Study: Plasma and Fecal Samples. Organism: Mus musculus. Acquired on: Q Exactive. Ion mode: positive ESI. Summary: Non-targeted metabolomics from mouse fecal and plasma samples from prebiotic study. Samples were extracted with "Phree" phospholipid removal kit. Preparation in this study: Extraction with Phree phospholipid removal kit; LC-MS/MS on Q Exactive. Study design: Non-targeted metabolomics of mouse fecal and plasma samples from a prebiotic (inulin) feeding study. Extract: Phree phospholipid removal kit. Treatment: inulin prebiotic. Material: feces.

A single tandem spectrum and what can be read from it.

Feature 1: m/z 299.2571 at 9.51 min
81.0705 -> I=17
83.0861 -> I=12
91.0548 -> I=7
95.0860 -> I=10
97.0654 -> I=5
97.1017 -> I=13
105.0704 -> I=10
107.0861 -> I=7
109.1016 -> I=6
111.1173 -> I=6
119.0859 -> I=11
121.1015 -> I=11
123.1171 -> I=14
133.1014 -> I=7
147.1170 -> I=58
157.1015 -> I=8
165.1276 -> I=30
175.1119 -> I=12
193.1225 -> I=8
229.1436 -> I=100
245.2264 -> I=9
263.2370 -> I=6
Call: Ion formula C18H35O3+; adduct and structure open. A better scan would help confirm this. Some main peaks are unassigned, so the spectrum may be mixed.
